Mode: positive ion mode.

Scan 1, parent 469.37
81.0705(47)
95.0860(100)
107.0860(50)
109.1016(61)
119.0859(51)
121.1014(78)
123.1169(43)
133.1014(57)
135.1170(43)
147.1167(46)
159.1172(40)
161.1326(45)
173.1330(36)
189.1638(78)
Low-mass fragments fit 173.1330 C13H17+, 161.1326 C12H17+, 159.1172 C12H15+, 147.1167 C11H15+, 119.0859 C9H11+, 109.1016 C8H13+, 107.0860 C8H11+, 95.0860 C7H11+, 81.0705 C6H9+. Retention 7.2 min.

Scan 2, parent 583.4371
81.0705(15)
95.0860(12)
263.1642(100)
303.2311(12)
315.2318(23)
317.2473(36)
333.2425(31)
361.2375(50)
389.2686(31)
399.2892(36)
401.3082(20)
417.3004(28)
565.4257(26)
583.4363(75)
Low-mass fragments fit 95.0860 C7H11+, 81.0705 C6H9+. Retention 7.2 min.

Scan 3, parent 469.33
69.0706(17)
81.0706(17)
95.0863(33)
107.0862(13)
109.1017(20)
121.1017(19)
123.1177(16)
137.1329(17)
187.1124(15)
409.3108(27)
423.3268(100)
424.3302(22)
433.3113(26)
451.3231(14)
Low-mass fragments fit 137.1329 C10H17+, 109.1017 C8H13+, 107.0862 C8H11+, 81.0706 C6H9+. Retention 7.3 min.

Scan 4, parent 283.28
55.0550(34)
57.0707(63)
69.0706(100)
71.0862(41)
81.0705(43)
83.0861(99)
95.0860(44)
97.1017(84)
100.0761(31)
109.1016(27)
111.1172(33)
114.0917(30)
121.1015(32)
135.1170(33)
Low-mass fragments fit 83.0861 C6H11+, 81.0705 C6H9+, 71.0862 C5H11+. Retention 7.3 min.

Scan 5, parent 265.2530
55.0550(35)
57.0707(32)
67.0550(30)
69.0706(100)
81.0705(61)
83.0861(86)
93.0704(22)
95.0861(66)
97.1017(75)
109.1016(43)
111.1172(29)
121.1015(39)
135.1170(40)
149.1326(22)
Low-mass fragments fit 149.1326 C11H17+, 111.1172 C8H15+, 109.1016 C8H13+, 97.1017 C7H13+, 95.0861 C7H11+, 93.0704 C7H9+, 83.0861 C6H11+, 81.0705 C6H9+. Retention 7.3 min.

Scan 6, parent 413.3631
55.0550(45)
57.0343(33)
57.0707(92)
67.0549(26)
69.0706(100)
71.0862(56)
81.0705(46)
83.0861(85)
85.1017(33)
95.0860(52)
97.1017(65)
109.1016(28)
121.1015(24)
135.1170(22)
Low-mass fragments fit 109.1016 C8H13+, 97.1017 C7H13+, 95.0860 C7H11+, 85.1017 C6H13+, 83.0861 C6H11+, 81.0705 C6H9+, 71.0862 C5H11+. Retention 7.3 min.

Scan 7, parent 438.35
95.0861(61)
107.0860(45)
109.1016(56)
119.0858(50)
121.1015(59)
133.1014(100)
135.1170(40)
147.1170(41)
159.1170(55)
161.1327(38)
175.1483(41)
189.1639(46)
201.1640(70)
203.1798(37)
Low-mass fragments fit 161.1327 C12H17+, 159.1170 C12H15+, 147.1170 C11H15+, 119.0858 C9H11+, 109.1016 C8H13+, 107.0860 C8H11+, 95.0861 C7H11+. Retention 7.3 min.

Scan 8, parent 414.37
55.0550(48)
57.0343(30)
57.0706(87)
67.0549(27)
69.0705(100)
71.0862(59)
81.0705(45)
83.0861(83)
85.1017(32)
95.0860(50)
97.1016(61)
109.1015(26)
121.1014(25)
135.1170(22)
Low-mass fragments fit 109.1015 C8H13+, 97.1016 C7H13+, 95.0860 C7H11+, 85.1017 C6H13+, 83.0861 C6H11+, 81.0705 C6H9+, 71.0862 C5H11+, 69.0705 C5H9+. Retention 7.3 min.

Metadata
Organism: Euphorbiaceae
Acquired on: Q-Exactive Plus
Study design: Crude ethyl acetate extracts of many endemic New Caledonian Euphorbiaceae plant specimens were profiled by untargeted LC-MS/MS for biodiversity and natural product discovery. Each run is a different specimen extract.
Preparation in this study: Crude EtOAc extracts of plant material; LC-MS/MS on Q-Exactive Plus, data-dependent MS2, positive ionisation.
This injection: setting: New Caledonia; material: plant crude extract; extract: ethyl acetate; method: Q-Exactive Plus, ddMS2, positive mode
Data set: New Caledonian Euphorbiaceae part2
